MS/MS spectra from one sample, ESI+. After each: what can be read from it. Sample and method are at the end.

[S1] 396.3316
85.1004	73	C6H13+
89.0585	360
133.0855	296	C6H13O3+
141.1632	30
177.1112	74
239.1478	910	C10H23O6+
240.1545	111
379.3062	999	C20H43O6+ (NH3 lost)
380.3088	151
396.3324	98	C20H46NO6+ precursor
What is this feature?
Tentatively 2-[2-[2-[2-(2-decoxyethoxy)ethoxy]ethoxy]ethoxy]ethanol, CCCCCCCCCCOCCOCCOCCOCCOCCO or a related isomer (C20H42O6, [M+NH4]+). Likely class: Organooxygen compounds. tR 352 s.
Chance of each structure for C20H42O6 [M+NH4]+: 2-[2-[2-[2-(2-decoxyethoxy)ethoxy]ethoxy]ethoxy]ethanol, CCCCCCCCCCOCCOCCOCCOCCOCCO 0.54 | CCCCC(C)CCCCOCCOCCOCCOCCOCCO 0.06 | CCCCCC(CCC)COCCOCCOCCOCCOCCO 0.04 | other 0.36

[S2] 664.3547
133.1004	123	C10H13+
227.1789	999	C17H23+
228.1850	140
287.1991	256	C19H27O2+
288.2036	176
347.2207	130	C21H31O4+
527.2817	125	C27H43O10+
587.3068	686	C29H47O12+ (C2H7NO2 lost)
588.3079	220
664.3580	182	C31H54NO14+ precursor
Which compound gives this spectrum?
Ion formula probably C31H54NO14+. This ion alone may not settle the call. tR 345 s.

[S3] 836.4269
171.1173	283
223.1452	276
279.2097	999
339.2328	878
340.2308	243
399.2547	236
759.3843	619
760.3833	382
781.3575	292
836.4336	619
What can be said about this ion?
Low-mass fragments fit 171.1173 C13H15+. Formula: undetermined. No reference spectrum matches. tR 360 s.

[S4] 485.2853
133.0851	55	C6H13O3+
247.0568	87	C6H16O8P+
277.0032	65
313.2733	999	C19H37O3+
314.2783	190
383.1550	76
419.1793	302
437.1891	91
442.1914	101
449.2645	80	C22H42O7P+ (2 H2O lost)
What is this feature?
Probably LPG 16:0, C22H45O9P, as [M+H]+. tR 344 s.

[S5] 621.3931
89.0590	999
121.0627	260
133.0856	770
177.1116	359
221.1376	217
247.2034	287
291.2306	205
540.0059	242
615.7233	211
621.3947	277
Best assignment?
Low-mass fragments fit 89.0590 C4H9O2+. Often a marker: 89.0590 (polyethylene glycol unit); isomers are possible. Formula: undetermined. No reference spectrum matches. tR 367 s.

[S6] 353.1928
85.0996	90
89.0594	270	C4H9O2+
95.0853	111	C7H11+
133.0857	195	C6H13O3+
141.1656	74
195.1214	999	C8H19O5+
293.1692	109
335.2791	717
336.2831	92
353.1926	892	C17H30NaO6+ precursor
Which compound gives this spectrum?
Ion formula probably C17H30NaO6+. This scan alone may not settle the call. tR 350 s.

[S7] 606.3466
133.1019	187	C10H13+
229.1949	404	C17H25+
289.2171	427	C19H29O2+
409.2563	185	C23H37O6+
469.2813	348
527.3251	159
529.3007	999	C27H45O10+ (C2H7NO2 lost)
530.3023	306
603.4091	289
606.3502	151	C29H52NO12+ precursor
What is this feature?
Ion formula probably C29H52NO12+. This scan alone may not settle the call. tR 359 s.

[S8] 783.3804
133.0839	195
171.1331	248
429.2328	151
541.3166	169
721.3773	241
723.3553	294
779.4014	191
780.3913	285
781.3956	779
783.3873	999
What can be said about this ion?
Neutral losses: C2H4O2 to 723.3553. Formula: undetermined. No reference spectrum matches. tR 362 s.

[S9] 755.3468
253.1940	274	C19H25+
297.2418	121	C18H33O3+
453.2656	95	C21H41O10+
635.3090	199	C33H47O12+
695.3292	295	C35H51O14+ (H5NaO2 lost)
696.3271	121	C33H53NaO14+•
752.3898	147
753.3666	267
753.5077	121
755.3477	999	C35H56NaO16+ precursor
Which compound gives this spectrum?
Ion formula probably C35H56NaO16+. This spectrum alone may not be enough to confirm it. tR 355 s.

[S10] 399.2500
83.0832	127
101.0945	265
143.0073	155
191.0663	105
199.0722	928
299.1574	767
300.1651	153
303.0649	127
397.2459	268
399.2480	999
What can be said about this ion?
Tentatively Tri(butoxyethyl)phosphate, CCCCOCCOP(=O)(OCCOCCCC)OCCOCCCC (C18H39O7P, [M+H]+). tR 364 s.

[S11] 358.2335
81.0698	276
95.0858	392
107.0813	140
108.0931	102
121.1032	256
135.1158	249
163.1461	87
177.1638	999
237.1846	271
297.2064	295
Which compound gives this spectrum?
Low-mass fragments fit 135.1158 C10H15+, 95.0858 C7H11+, 81.0698 C6H9+. Candidate ion formulas, none certain: C17H32N3O5+ 0.19. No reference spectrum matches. tR 343 s.

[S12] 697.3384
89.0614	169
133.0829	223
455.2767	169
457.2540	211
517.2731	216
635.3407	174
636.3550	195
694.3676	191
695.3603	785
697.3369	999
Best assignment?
Ion formula probably C33H54NaO14+. This scan alone may not settle the call. tR 359 s.

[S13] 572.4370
80.0545	54
85.1009	71	C6H13+
89.0576	211
133.0843	146
177.1083	99
415.2532	153	C18H39O10+
555.4114	525	C28H59O10+ (NH3 lost)
556.4132	105
557.4076	66
572.4363	999	C28H62NO10+ precursor
What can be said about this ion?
Likely formula C28H58O10 ([M+NH4]+, ion C28H62NO10+). tR 354 s.
Chance of each structure for C28H58O10 [M+NH4]+: CCCCCCCCCCOCCOCCOCCOCCOCCOCCOCCOCCOCCO 0.38 | other 0.62

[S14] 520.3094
119.0858	434	C9H11+
147.1159	295	C11H15+
203.1781	999	C15H23+
204.1837	333
263.2018	333
381.2672	362
383.2407	770	C21H35O6+
441.2807	277
443.2643	727	C23H39O8+ (C2H7NO2 lost)
518.3206	288
Which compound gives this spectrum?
Ion formula probably C25H46NO10+. This scan alone may not settle the call. tR 348 s.

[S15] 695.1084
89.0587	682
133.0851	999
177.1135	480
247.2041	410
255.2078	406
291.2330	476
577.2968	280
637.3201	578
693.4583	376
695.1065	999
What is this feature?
Low-mass fragments fit 89.0587 C4H9O2+. Often a marker: 89.0587 (polyethylene glycol unit); isomers are possible. Formula: undetermined. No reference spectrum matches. tR 366 s.

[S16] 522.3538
184.0727	663	C5H15NO4P+
185.0760	145
203.1797	376	C15H23+
263.1983	186	C17H27O2+
323.2223	158
403.2543	149
443.2626	243
444.2669	170
463.2637	245
522.3564	999	C26H53NO7P+ precursor
What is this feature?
Composition C26H53NO7P+; not identified further. Likely class: Glycerophospholipids. This scan alone may not settle the call. tR 358 s.

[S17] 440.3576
85.1013	59	C6H13+
89.0588	272	C4H9O2+
133.0858	303	C6H13O3+
177.1110	166
177.1641	103	C13H21+
283.1729	251	C12H27O7+
379.2128	77
423.3308	999	C22H47O7+ (NH3 lost)
424.3389	229
440.3578	328	C22H50NO7+ precursor
Which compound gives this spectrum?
Tentatively CCCCCCCCCCOCCOCCOCCOCCOCCOCCO or a related isomer (C22H46O7, [M+NH4]+). Likely class: Organooxygen compounds. tR 354 s.
Chance of each structure for C22H46O7 [M+NH4]+: CCCCCCCCCCOCCOCCOCCOCCOCCOCCO 0.61 | CC(C)CCCCCCCOCCOCCOCCOCCOCCOCCO 0.05 | CCCCCC(CCC)COCCOCCOCCOCCOCCOCCO 0.03 | other 0.31

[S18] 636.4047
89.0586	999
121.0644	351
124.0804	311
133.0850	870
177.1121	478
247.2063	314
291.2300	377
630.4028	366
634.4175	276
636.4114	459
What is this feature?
Low-mass fragments fit 89.0586 C4H9O2+. Often a marker: 89.0586 (polyethylene glycol unit); isomers are possible. Formula: undetermined. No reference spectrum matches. tR 366 s.

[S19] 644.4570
133.0879	103
213.1833	999	C13H25O2+
214.1839	156
561.3849	98
582.2908	100
627.4393	132
641.3198	416
641.4018	95
642.3120	146
644.4550	500	C31H66NO12+ precursor
Identity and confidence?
Likely formula C31H62O12 ([M+NH4]+, ion C31H66NO12+). This scan alone may not settle the call. tR 355 s.
Chance of each structure for C31H62O12 [M+NH4]+: CCCCCCCCCCC(=O)OCCOCCOCCOCCOCCOCCOCCOCCOCCOCCO (in silico) 0.17 | other 0.83

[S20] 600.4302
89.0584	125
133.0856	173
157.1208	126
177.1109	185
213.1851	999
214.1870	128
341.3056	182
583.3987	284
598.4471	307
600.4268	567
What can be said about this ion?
Composition C29H62NO11+; not identified further. This scan alone may not settle the call. tR 356 s.

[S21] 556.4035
89.0562	148
113.1327	114	C8H17+
133.0826	170
177.1144	290
213.1836	999	C13H25O2+
214.1894	268
280.1819	118	C20H24O+•
509.8592	131
539.3837	166
556.4049	436	C27H58NO10+ precursor
Annotation?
Composition C27H58NO10+; not identified further. This scan alone may not settle the call. tR 357 s.

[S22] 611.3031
147.1155	81	C11H15+
173.1305	79
371.2159	122
431.2435	164
491.2612	203
492.2700	91
551.2808	276	C27H44NaO10+ (C2H4O2 lost)
552.2870	109
609.3221	336
611.3015	999	C29H48NaO12+ precursor
Which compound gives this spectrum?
Ion formula probably C29H48NaO12+. This scan alone may not settle the call. tR 356 s.

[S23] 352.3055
85.0994	37
89.0579	304
107.0697	45	C4H11O3+
133.0856	227
177.1095	52
195.1215	999	C8H19O5+
196.1235	110
293.1729	64
335.2803	723	C18H39O5+ (NH3 lost)
336.2845	114
Which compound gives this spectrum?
Ion formula probably C18H42NO5+. This scan alone may not settle the call. tR 351 s.
Chance of each structure for C18H38O5 [M+NH4]+: 2-[2-[2-(2-decoxyethoxy)ethoxy]ethoxy]ethanol, CCCCCCCCCCOCCOCCOCCOCCO 0.27 | other 0.73

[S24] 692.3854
89.0583	911
133.0856	999	C6H13O3+
177.1124	383
247.2057	308	C17H27O+
255.2099	848	C19H27+
555.3120	364	C29H47O10+
615.3397	769	C31H51O12+ (C2H7NO2 lost)
616.3423	379
689.4454	453
692.3834	522	C33H58NO14+ precursor
Which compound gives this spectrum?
Ion formula probably C33H58NO14+. tR 365 s.

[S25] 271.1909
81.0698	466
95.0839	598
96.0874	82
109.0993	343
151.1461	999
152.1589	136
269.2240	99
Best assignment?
Composition C15H27O4+; not identified further. This scan alone may not settle the call. Some main peaks are unassigned, so the spectrum may be mixed. tR 345 s.

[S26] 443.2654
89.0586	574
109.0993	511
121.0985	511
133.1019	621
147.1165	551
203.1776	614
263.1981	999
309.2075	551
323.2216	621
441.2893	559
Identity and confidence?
Low-mass fragments fit 147.1165 C11H15+, 133.1019 C10H13+, 89.0586 C4H9O2+. Often a marker: 89.0586 (polyethylene glycol unit); isomers are possible. Formula: undetermined. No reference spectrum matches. tR 349 s.

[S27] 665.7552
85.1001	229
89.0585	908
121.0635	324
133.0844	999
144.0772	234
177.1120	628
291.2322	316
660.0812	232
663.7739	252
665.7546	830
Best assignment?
Low-mass fragments fit 89.0585 C4H9O2+, 85.1001 C6H13+. Often a marker: 89.0585 (polyethylene glycol unit); isomers are possible. Formula: undetermined. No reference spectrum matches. tR 367 s.

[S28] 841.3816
89.0591	49
279.2128	49	C10H27N6O3+
721.3460	57
760.3908	57
781.3564	98	C40H50N6NaO9+ (CH4N2O lost)
782.3637	67	C40H51N6NaO9+•
837.4167	77
839.4086	225
839.5334	46
841.3846	999	C41H54N8NaO10+ precursor
Which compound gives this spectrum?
Ion formula probably C41H54N8NaO10+. This scan alone may not settle the call. tR 360 s.

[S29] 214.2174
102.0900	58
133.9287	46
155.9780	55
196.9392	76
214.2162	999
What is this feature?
Ion formula probably C13H28NO+. This scan alone may not settle the call. tR 348 s.

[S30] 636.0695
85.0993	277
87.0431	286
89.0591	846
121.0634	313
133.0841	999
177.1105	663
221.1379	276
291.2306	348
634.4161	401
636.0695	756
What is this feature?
Low-mass fragments fit 89.0591 C4H9O2+, 87.0431 C4H7O2+. Often a marker: 89.0591 (polyethylene glycol unit); isomers are possible. Formula: undetermined. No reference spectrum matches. tR 368 s.

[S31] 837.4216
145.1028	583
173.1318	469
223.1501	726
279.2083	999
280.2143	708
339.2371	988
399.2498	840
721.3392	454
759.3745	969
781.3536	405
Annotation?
Neutral losses: C6H6 to 759.3745. Low-mass fragments fit 173.1318 C13H17+. Formula: undetermined. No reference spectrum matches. tR 362 s.

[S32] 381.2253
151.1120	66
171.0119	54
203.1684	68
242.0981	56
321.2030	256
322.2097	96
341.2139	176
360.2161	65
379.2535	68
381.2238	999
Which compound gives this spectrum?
Ion formula probably C19H34NaO6+. This scan alone may not settle the call. tR 363 s.

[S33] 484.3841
89.0590	180	C4H9O2+
133.0846	283	C6H13O3+
177.1113	147
327.2032	187
328.2012	58
340.2935	74
467.3577	999	C24H51O8+ (NH3 lost)
468.3629	215
481.3139	58
484.3848	692	C24H54NO8+ precursor
Annotation?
Tentatively CCCCCCCCCCOCCOCCOCCOCCOCCOCCOCCO or a related isomer (C24H50O8, [M+NH4]+). Likely class: Organooxygen compounds. tR 354 s.
Chance of each structure for C24H50O8 [M+NH4]+: CCCCCCCCCCOCCOCCOCCOCCOCCOCCOCCO 0.58 | CC(C)CCCCCCCOCCOCCOCCOCCOCCOCCOCCO 0.06 | other 0.36

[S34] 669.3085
171.1145	41
185.1303	49
227.1791	322	C17H23+
228.1835	59
489.2461	84	C25H38NaO8+
549.2711	159	C29H41O10+
609.2877	227	C29H46NaO12+ (C2H4O2 lost)
610.2883	52
667.3304	132
669.3107	999	C31H50NaO14+ precursor
Best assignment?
Ion formula probably C31H50NaO14+. tR 346 s.

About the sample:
Source: Homo sapiens
Acquired on: maXis
Study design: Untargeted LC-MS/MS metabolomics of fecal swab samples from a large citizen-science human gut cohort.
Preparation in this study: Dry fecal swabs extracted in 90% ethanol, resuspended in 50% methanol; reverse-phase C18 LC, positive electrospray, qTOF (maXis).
Material: feces
Clinical group: unhealthy (not otherwise specified)
Extract: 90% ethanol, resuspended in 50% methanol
Title: AmericanGut3K dataset
Accession: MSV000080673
